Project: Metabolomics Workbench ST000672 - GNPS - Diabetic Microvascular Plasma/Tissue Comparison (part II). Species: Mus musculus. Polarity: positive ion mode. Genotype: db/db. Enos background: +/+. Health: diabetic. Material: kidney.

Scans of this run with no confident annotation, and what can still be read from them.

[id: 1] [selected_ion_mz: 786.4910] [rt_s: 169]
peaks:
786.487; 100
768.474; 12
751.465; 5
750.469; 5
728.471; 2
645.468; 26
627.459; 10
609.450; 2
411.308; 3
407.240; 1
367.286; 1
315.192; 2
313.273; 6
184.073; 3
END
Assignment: Best ion formula, uncertain: C41H73NO11P+.

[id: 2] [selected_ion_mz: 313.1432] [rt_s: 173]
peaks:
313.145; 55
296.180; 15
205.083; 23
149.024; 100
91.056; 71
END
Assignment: Best ion formula, uncertain: C19H21O4+. This scan alone may not settle the call.

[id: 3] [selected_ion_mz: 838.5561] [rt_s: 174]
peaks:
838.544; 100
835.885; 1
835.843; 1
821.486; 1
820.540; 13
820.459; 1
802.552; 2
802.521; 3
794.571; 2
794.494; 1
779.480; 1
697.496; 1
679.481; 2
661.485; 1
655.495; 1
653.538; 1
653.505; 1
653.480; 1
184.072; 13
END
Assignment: The ion is C46H81NO10P+.

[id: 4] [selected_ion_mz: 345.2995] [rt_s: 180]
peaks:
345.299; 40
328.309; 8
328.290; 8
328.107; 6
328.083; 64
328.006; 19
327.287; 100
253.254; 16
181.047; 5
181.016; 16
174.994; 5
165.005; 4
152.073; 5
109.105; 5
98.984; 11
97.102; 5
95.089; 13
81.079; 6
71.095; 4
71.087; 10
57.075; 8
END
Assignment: Best ion formula, uncertain: C20H41O4+. This scan alone may not settle the call.

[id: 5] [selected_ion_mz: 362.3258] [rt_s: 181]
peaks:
362.325; 13 <C20H44NO4+ (precursor)>
345.298; 54 <C20H41O4+ loss of NH3>
327.289; 100 <C20H39O3+ loss of H2O + NH3>
271.266; 5
253.253; 18 <C17H33O+>
END
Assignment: Probably MG 17:0, C20H40O4, as [M+NH4]+.

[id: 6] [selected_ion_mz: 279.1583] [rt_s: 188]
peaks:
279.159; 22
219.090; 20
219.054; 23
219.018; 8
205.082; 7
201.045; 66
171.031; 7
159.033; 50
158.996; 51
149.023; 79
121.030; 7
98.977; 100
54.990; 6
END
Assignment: Reads as calcium adduct ion (CaC10H27N2O4+).

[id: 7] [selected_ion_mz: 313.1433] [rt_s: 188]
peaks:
313.143; 75 <C19H21O4+ (precursor)>
239.069; 7 <C15H11O3+ loss of C4H10O>
205.088; 24
149.024; 100 <C8H5O3+>
91.055; 65 <C7H7+>
END
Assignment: Likely Benzyl butyl phthalate, CCCCOC(=O)c1ccccc1C(=O)OCc1ccccc1 or a close isomer (C19H20O4, [M+H]+). Class: Benzene and substituted derivatives.
Chance of each structure for C19H20O4 [M+H]+: 45% Benzyl butyl phthalate, CCCCOC(=O)c1ccccc1C(=O)OCc1ccccc1 | 55% not listed

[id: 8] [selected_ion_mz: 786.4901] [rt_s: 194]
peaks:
786.490; 100 <C41H73NO11P+ (precursor)>
768.480; 7 <C41H71NO10P+ loss of H2O>
750.473; 4 <C41H69NO9P+ loss of 2 H2O>
728.444; 1
725.436; 1 <C39H66O10P+ loss of C2H7NO>
645.468; 24
627.459; 11
609.448; 3
389.227; 1
367.284; 1 <C22H39O4+>
315.198; 2
313.273; 4 <C19H37O3+>
184.071; 2
END
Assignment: Best ion formula, uncertain: C41H73NO11P+. Class: Glycerophospholipids.

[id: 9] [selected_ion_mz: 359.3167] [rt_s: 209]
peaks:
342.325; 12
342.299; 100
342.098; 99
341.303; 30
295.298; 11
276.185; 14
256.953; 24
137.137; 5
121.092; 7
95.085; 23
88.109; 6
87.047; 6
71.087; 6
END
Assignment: The ion is C21H43O4+. This scan alone may not settle the call.

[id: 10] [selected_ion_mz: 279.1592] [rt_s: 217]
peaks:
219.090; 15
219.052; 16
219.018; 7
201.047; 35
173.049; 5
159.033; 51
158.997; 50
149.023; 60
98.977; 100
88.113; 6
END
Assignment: Reads as calcium adduct ion (CaC10H27N2O4+).

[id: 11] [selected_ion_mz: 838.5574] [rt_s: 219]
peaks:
838.553; 100 <C46H81NO10P+ (precursor)>
820.545; 19 <C46H79NO9P+ loss of H2O>
802.509; 1
779.475; 1
697.497; 3
679.490; 1
655.486; 1 <C41H68O4P+>
184.073; 14
END
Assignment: Likely formula C46H80NO10P ([M+H]+, ion C46H81NO10P+).

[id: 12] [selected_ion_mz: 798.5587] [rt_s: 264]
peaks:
780.526; 100 <C44H77O9P+•>
764.512; 30
762.503; 12
722.471; 8
657.504; 22
639.495; 55
623.496; 13
621.483; 5
391.284; 40 <C24H39O4+>
341.305; 5 <C21H41O3+>
184.074; 28
149.024; 10 <C8H5O3+>
END
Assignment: Best ion formula, uncertain: C44H81NO9P+. This scan alone may not settle the call.

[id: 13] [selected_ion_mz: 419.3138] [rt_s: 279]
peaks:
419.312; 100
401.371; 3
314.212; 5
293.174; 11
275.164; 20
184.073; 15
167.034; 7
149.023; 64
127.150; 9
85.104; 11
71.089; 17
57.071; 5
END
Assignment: Ranked ion formulas (unconfirmed): C26H43O4+ 0.68. The first would be C26H42O4 as [M+H]+. Assuming C26H43O4+: fragment formulas: 293.174 C17H25O4+, 275.164 C17H23O3+, 167.034 C8H7O4+, 149.023 C8H5O3+, 57.071 C4H9+. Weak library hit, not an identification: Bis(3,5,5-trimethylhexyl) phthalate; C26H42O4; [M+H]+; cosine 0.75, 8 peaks.

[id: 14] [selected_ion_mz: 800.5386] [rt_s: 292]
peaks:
800.548; 100 <C43H79NO10P+ (precursor)>
782.538; 30 <C43H77NO9P+ loss of H2O>
766.549; 3
764.514; 9
700.455; 2 <C37H67NO9P+>
682.438; 17 <C41H63O6P+•>
659.518; 12 <C41H72O4P+>
642.405; 2
641.509; 24
625.509; 2
623.499; 3
559.434; 8 <C35H59O5+>
519.400; 6 <C32H56O3P+>
341.304; 7 <C21H41O3+>
184.073; 8
END
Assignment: Best ion formula, uncertain: C43H79NO10P+. Class: Glycerophospholipids.

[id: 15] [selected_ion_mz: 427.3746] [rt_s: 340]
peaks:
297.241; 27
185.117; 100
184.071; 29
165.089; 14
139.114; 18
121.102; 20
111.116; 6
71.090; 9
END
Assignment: Ranked ion formulas (unconfirmed): C26H51O4+ 0.61. The first would be C26H50O4 as [M+H]+. Assuming C26H51O4+: fragment formulas: 297.241 C18H33O3+, 185.117 C10H17O3+, 121.102 C9H13+, 111.116 C8H15+.

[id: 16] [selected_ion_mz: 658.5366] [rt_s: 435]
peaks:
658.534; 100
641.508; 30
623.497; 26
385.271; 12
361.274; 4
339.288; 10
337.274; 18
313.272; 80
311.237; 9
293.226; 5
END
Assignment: Ranked ion formulas (unconfirmed): C36H72N3O7+ 0.23.

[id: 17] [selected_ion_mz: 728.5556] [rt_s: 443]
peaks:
728.554; 100 <C41H79NO7P+ (precursor)>
710.543; 3
587.536; 20 <C39H71O3+>
460.281; 4 <C23H43NO6P+>
392.292; 34 <C20H43NO4P+>
337.273; 63 <C21H37O3+>
307.299; 3 <C21H39O+>
294.315; 3 <C20H40N+>
END
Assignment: Tentatively the lipid PE O-36:3 (C41H78NO7P, [M+H]+).

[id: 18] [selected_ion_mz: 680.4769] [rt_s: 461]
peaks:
680.477; 10 <C42H67NO4P+ (precursor)>
663.450; 100 <C42H64O4P+ loss of NH3>
607.388; 35 <C38H56O4P+ loss of C4H11N>
551.325; 26 <C34H48O4P+>
495.265; 22 <C30H40O4P+>
439.203; 5 <C26H32O4P+>
END
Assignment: Likely Tris(2,4-di-tert-butylphenyl)phosphate, CC(C)(C)c1ccc(OP(=O)(Oc2ccc(C(C)(C)C)cc2C(C)(C)C)Oc2ccc(C(C)(C)C)cc2C(C)(C)C)c(C(C)(C)C)c1 or a close isomer (C42H63O4P, [M+NH4]+). Class: Organic phosphoric acids and derivatives.
Chance of each structure for C42H63O4P [M+NH4]+: 36% Tris(2,4-di-tert-butylphenyl)phosphate, CC(C)(C)c1ccc(OP(=O)(Oc2ccc(C(C)(C)C)cc2C(C)(C)C)Oc2ccc(C(C)(C)C)cc2C(C)(C)C)c(C(C)(C)C)c1 | 4% tris(3,5-ditert-butylphenyl) phosphate, CC(C)(C)c1cc(OP(=O)(Oc2cc(C(C)(C)C)cc(C(C)(C)C)c2)Oc2cc(C(C)(C)C)cc(C(C)(C)C)c2)cc(C(C)(C)C)c1 | 60% not listed

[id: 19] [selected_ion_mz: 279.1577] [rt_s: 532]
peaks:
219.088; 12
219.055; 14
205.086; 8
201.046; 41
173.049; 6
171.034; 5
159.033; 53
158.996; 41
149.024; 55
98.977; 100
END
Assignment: Reads as calcium adduct ion (CaC10H27N2O4+).

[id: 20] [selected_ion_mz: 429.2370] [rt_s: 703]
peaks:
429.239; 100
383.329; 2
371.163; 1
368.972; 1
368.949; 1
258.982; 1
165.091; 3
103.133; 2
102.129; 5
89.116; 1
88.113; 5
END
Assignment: Low-mass fragments fit 102.129 C6H16N+, 88.113 C5H14N+. Ranked ion formulas (unconfirmed): C24H33N2O5+ 0.09.

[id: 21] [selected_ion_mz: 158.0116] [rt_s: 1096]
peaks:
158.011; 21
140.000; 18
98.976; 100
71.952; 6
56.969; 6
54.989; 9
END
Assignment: Reads as inorganic or metal-containing ion.

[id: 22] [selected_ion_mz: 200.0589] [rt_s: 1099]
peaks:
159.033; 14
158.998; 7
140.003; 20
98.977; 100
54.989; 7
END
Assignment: Reads as calcium adduct ion (CaC7H14NO3+).
